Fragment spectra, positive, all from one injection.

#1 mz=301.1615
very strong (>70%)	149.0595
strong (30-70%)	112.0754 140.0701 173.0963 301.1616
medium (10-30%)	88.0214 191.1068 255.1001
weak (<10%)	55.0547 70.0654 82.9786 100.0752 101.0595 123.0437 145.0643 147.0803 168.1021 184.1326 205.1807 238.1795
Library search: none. No confident formula. Low-mass fragments fit 112.0754 C6H10NO+, 101.0595 C5H9O2+, 70.0654 C4H8N+, 55.0547 C4H7+. Elutes at 2.6 min.

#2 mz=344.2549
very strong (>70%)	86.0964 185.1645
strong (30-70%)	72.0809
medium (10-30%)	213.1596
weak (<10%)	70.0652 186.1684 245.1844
[M+H]+ of C17H33N3O4; a weak lead is Val-Leu-Ile, CCC(C)C(NC(=O)C(CC(C)C)NC(=O)C(N)C(C)C)C(=O)O or something close to it. Class: Polypeptides. Elutes at 2.8 min.
Candidates for C17H33N3O4 [M+H]+, with the chance of each: 0.06 Val-Ile-Ile, CCC(C)C(NC(=O)C(NC(=O)C(N)C(C)C)C(C)CC)C(=O)O | 0.04 Val-Ile-Leu, CCC(C)C(NC(=O)C(N)C(C)C)C(=O)NC(CC(C)C)C(=O)O | 0.03 Val-Leu-Ile, CCC(C)C(NC(=O)C(CC(C)C)NC(=O)C(N)C(C)C)C(=O)O | 0.87 not listed
Peak formulas, by exact mass: m/z 72.0809 C4H10N+ | m/z 86.0964 C5H12N+ | m/z 185.1645 C10H21N2O+ | m/z 213.1596 C11H21N2O2+

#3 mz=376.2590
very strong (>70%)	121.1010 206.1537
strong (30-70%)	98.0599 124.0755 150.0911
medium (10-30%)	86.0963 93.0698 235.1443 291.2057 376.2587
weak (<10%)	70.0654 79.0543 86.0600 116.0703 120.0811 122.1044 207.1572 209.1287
Ion formula probably C21H34N3O3+. Another ion of the same compound would help confirm this. Elutes at 2.8 min.
Peak formulas, by exact mass: m/z 79.0543 C6H7+ | m/z 86.0600 C4H8NO+ | m/z 86.0963 C5H12N+ | m/z 93.0698 C7H9+ | m/z 98.0599 C5H8NO+ | m/z 116.0703 C5H10NO2+ | m/z 121.1010 C9H13+ | m/z 124.0755 C7H10NO+ | m/z 150.0911 C9H12NO+ | m/z 206.1537 C13H20NO+ | m/z 209.1287 C11H17N2O2+ | m/z 235.1443 C13H19N2O2+ | m/z 291.2057 C17H27N2O2+ (loss of C4H7NO) | m/z 376.2587 C21H34N3O3+ precursor

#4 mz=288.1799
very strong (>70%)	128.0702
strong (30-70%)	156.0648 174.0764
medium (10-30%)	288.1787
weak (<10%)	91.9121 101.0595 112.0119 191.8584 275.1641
Likely formula C14H25NO5 ([M+H]+, ion C14H26NO5+). Class: Carboxylic acids and derivatives. Elutes at 2.8 min.
Peak formulas, by exact mass: m/z 101.0595 C5H9O2+ | m/z 128.0702 C6H10NO2+ | m/z 156.0648 C7H10NO3+ | m/z 174.0764 C7H12NO4+ | m/z 288.1787 C14H26NO5+ precursor

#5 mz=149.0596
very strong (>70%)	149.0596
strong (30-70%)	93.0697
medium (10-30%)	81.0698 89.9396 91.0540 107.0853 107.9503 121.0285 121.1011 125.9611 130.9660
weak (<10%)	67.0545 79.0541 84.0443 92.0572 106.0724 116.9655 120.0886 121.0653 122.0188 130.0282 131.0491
Ion formula C9H9O2+; adduct and structure open. May be an in-source fragment. Elutes at 2.6 min.

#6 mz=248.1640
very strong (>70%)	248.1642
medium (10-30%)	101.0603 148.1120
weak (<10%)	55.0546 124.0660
Likely formula C15H21NO2 ([M+H]+, ion C15H22NO2+). Elutes at 2.5 min.
Candidates for C15H21NO2 [M+H]+, with the chance of each: 0.11 4-(5,6,7,8-tetrahydronaphthalen-1-ylamino)pentanoic acid, CC(CCC(=O)O)Nc1cccc2c1CCCC2 | 0.89 not listed
Peak formulas, by exact mass: m/z 55.0546 C4H7+ | m/z 101.0603 C5H9O2+ | m/z 148.1120 C10H14N+ | m/z 248.1642 C15H22NO2+ precursor

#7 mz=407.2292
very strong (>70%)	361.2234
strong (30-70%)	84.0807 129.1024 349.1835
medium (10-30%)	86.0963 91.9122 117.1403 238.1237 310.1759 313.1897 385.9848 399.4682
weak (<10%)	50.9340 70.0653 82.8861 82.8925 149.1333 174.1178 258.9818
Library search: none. No confident formula. Neutral losses: CH2O2 to 361.2234. Low-mass fragments fit 129.1024 C6H13N2O+, 86.0963 C5H12N+, 84.0807 C5H10N+, 70.0653 C4H8N+. Commonly read as 84.0807 (lysine or pipecolate immonium), though other structures fit. Elutes at 2.5 min.

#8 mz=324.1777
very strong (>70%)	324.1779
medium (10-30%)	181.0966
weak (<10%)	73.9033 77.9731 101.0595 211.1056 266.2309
Ion formula probably C15H27NNaO5+. This scan alone may not settle the call. Elutes at 2.6 min.

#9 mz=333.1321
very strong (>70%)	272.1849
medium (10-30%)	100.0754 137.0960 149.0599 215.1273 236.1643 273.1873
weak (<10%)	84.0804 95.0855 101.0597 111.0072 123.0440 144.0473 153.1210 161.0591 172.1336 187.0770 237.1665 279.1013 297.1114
Ion formula probably C18H21O6+. This scan alone may not settle the call. Some main peaks are unassigned, so the spectrum may be mixed. Elutes at 2.7 min.

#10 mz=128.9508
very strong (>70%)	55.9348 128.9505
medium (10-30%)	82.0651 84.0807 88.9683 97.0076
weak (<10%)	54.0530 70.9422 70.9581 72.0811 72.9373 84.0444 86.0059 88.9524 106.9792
Reads as inorganic or metal-containing ion. Elutes at 2.5 min.

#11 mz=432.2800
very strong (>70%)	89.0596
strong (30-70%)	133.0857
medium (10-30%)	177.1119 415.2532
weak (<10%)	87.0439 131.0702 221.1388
Likely Nonaethylene glycol, OCCOCCOCCOCCOCCOCCOCCOCCOCCO (C18H38O10, [M+NH4]+). Class: Organooxygen compounds. Elutes at 2.6 min.
Candidates for C18H38O10 [M+NH4]+, with the chance of each: 0.88 Nonaethylene glycol, OCCOCCOCCOCCOCCOCCOCCOCCOCCO | 0.12 not listed
Peak formulas, by exact mass: m/z 87.0439 C4H7O2+ | m/z 89.0596 C4H9O2+ from *CCOCCO | m/z 133.0857 C6H13O3+ from *CCOCCOCCO | m/z 177.1119 C8H17O4+ from *CCOCCOCCOCCO | m/z 415.2532 C18H39O10+ (loss of NH3)

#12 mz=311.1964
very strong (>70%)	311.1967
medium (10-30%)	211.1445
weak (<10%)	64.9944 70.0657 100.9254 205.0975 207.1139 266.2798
Ion formula probably C16H27N2O4+. This scan alone may not settle the call. Elutes at 2.5 min.

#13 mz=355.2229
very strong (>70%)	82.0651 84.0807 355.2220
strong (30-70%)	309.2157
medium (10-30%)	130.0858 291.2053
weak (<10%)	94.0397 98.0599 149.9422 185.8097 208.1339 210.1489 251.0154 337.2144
Ion formula probably C18H31N2O5+. This scan alone may not settle the call. Elutes at 2.6 min.
Peak formulas, by exact mass: m/z 82.0651 C5H8N+ | m/z 84.0807 C5H10N+ | m/z 98.0599 C5H8NO+ | m/z 130.0858 C6H12NO2+ | m/z 208.1339 C12H18NO2+ | m/z 210.1489 C12H20NO2+ | m/z 291.2053 C17H27N2O2+ (loss of CH2O2 + H2O) | m/z 309.2157 C17H29N2O3+ (loss of CH2O2) | m/z 355.2220 C18H31N2O5+ precursor

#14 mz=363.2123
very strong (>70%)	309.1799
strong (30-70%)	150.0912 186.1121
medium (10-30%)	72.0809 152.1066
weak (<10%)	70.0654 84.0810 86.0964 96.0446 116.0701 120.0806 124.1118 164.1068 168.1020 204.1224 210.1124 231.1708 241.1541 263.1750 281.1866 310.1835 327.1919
Likely formula C16H30N2O7 ([M+H]+, ion C16H31N2O7+). Elutes at 2.7 min.
Peak formulas, by exact mass: m/z 70.0654 C4H8N+ | m/z 72.0809 C4H10N+ | m/z 124.1118 C8H14N+ | m/z 150.0912 C9H12NO+ | m/z 152.1066 C9H14NO+ | m/z 164.1068 C10H14NO+ | m/z 168.1020 C9H14NO2+ | m/z 186.1121 C9H16NO3+ | m/z 241.1541 C12H21N2O3+ | m/z 263.1750 C15H23N2O2+ | m/z 281.1866 C15H25N2O3+ (loss of CH6O4) | m/z 309.1799 C16H25N2O4+ (loss of 3 H2O) | m/z 327.1919 C16H27N2O5+ (loss of 2 H2O)

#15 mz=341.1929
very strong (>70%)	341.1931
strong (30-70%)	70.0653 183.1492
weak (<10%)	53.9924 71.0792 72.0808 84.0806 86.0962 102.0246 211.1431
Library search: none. No confident formula. Low-mass fragments fit 86.0962 C5H12N+, 84.0806 C5H10N+, 72.0808 C4H10N+, 70.0653 C4H8N+. Commonly read as 86.0962 (leucine or isoleucine immonium), 70.0653 (proline immonium), though other structures fit. Elutes at 2.8 min.

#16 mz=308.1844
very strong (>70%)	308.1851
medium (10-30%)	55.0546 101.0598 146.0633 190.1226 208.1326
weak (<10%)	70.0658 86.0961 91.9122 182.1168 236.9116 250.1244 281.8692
Ion formula probably C17H26NO4+. Elutes at 2.6 min.
Peak formulas, by exact mass: m/z 55.0546 C4H7+ | m/z 70.0658 C4H8N+ | m/z 86.0961 C5H12N+ | m/z 101.0598 C5H9O2+ | m/z 182.1168 C10H16NO2+ | m/z 190.1226 C12H16NO+ | m/z 208.1326 C12H18NO2+ | m/z 308.1851 C17H26NO4+ precursor

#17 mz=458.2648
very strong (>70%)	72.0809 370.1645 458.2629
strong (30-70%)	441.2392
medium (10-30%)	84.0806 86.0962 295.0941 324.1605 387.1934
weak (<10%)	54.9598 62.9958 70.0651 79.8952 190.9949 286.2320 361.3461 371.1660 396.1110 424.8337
Likely formula C25H35N3O5 ([M+H]+, ion C25H36N3O5+). This scan alone may not settle the call. Elutes at 2.5 min.
Peak formulas, by exact mass: m/z 70.0651 C4H8N+ | m/z 72.0809 C4H10N+ | m/z 84.0806 C5H10N+ | m/z 86.0962 C5H12N+ | m/z 324.1605 C23H20N2+• | m/z 370.1645 C21H24NO5+ (loss of C4H12N2) | m/z 441.2392 C25H33N2O5+ (loss of NH3) | m/z 458.2629 C25H36N3O5+ precursor

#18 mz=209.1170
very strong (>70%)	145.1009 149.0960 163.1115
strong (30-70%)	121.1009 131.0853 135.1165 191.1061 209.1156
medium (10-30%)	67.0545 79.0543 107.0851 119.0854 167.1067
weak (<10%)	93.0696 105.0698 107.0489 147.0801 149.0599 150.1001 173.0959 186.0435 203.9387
[M+H-H2O]+ of C12H18O4; a weak lead is 12-hydroxyjasmonic acid, O=C(O)CC1CCC(=O)C1CC=CCCO or something close to it. Elutes at 2.7 min.
Candidates for C12H18O4 [M+H-H2O]+, with the chance of each: 0.22 12-hydroxyjasmonic acid, O=C(O)CC1CCC(=O)C1CC=CCCO | 0.06 4'-hydroxyjasmonic acid, CC(O)C=CCC1C(=O)CCC1CC(=O)O | 0.72 not listed
Peak formulas, by exact mass: m/z 67.0545 C5H7+ | m/z 79.0543 C6H7+ | m/z 93.0696 C7H9+ | m/z 105.0698 C8H9+ | m/z 107.0489 C7H7O+ | m/z 107.0851 C8H11+ | m/z 119.0854 C9H11+ (loss of C3H6O3) | m/z 121.1009 C9H13+ (loss of C3H4O3) | m/z 131.0853 C10H11+ (loss of C2H6O3) | m/z 135.1165 C10H15+ (loss of C2H2O3) | m/z 145.1009 C11H13+ (loss of CH2O2 + H2O) | m/z 147.0801 C10H11O+ (loss of C2H6O2) | m/z 149.0599 C9H9O2+ (loss of C3H8O) | m/z 149.0960 C10H13O+ (loss of C2H4O2) | m/z 163.1115 C11H15O+ (loss of CH2O2) | m/z 167.1067 C10H15O2+ (loss of C2H2O) | m/z 173.0959 C12H13O+ (loss of 2 H2O) | m/z 191.1061 C12H15O2+ (loss of H2O) | m/z 209.1156 C12H17O3+ precursor

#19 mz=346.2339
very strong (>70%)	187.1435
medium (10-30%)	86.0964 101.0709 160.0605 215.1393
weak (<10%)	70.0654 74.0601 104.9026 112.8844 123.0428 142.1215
[M+H]+ of C16H31N3O5; a weak lead is Thr-Ile-Leu, CCC(C)C(NC(=O)C(N)C(C)O)C(=O)NC(CC(C)C)C(=O)O or something close to it. Class: Polypeptides. Elutes at 2.6 min.
Candidates for C16H31N3O5 [M+H]+, with the chance of each: 0.09 Thr-Ile-Leu, CCC(C)C(NC(=O)C(N)C(C)O)C(=O)NC(CC(C)C)C(=O)O | 0.05 Thr-Ile-Ile, CCC(C)C(NC(=O)C(NC(=O)C(N)C(C)O)C(C)CC)C(=O)O | 0.05 Thr-Leu-Leu, CC(C)CC(NC(=O)C(CC(C)C)NC(=O)C(N)C(C)O)C(=O)O | 0.04 Thr-Leu-Ile, CCC(C)C(NC(=O)C(CC(C)C)NC(=O)C(N)C(C)O)C(=O)O | 0.77 not listed
Peak formulas, by exact mass: m/z 70.0654 C4H8N+ | m/z 74.0601 C3H8NO+ | m/z 86.0964 C5H12N+ | m/z 101.0709 C4H9N2O+ | m/z 142.1215 C8H16NO+ | m/z 160.0605 C6H10NO4+ | m/z 187.1435 C9H19N2O2+ | m/z 215.1393 C10H19N2O3+

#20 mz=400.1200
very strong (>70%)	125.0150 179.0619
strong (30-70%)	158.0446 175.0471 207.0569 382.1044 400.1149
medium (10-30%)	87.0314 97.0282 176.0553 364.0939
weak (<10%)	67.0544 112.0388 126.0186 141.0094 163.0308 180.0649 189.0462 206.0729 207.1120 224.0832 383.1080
Ion formula probably C15H23NNaO10+. Another ion of the same compound would help confirm this. Elutes at 2.6 min.

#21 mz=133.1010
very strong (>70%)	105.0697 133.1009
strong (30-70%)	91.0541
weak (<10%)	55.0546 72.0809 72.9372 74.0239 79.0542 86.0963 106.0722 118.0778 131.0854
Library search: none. No confident formula. Neutral losses: C2H4 to 105.0697, C3H6 to 91.0541. Low-mass fragments fit 131.0854 C10H11+, 105.0697 C8H9+, 91.0541 C7H7+, 55.0546 C4H7+. Commonly read as 91.0541 (benzyl or tropylium), though other structures fit. Elutes at 2.6 min.

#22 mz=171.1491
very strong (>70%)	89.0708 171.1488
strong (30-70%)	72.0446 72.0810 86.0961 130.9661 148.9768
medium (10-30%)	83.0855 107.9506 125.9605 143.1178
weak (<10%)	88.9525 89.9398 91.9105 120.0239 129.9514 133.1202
[M+H]+ of C9H18N2O; best candidate, uncertain: 3-Cyclohexyl-1,1-dimethylurea, CN(C)C(=O)NC1CCCCC1. Elutes at 2.8 min.
Candidates for C9H18N2O [M+H]+, with the chance of each: 0.57 3-Cyclohexyl-1,1-dimethylurea, CN(C)C(=O)NC1CCCCC1 | 0.43 not listed
Peak formulas, by exact mass: m/z 72.0446 C3H6NO+ (loss of C6H13N) | m/z 72.0810 C4H10N+ (loss of C5H9NO) | m/z 83.0855 C6H11+ (loss of C3H8N2O) | m/z 86.0961 C5H12N+ (loss of C4H7NO) | m/z 89.0708 C3H9N2O+ (loss of C6H10) | m/z 143.1178 C7H15N2O+ (loss of C2H4) | m/z 171.1488 C9H19N2O+ precursor

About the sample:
Source: Mus musculus
MS platform: Q Exactive
Study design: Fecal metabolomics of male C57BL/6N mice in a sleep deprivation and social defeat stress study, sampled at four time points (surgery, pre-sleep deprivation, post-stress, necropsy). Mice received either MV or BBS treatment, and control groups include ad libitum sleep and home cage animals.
Latitude and longitude as deposited: 42.06 N, 87.67 W
Sleep: sleep deprivation
Treatment: BBS (control)
Material: stool
Extract: methanol-water (1:1)
Method: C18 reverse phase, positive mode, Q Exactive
Time: surgery
Strain: C57BL/6N
Data set: ONR Primary - Stool
Keywords: sleep, GNPS, ONR, Stool, Metabolomics
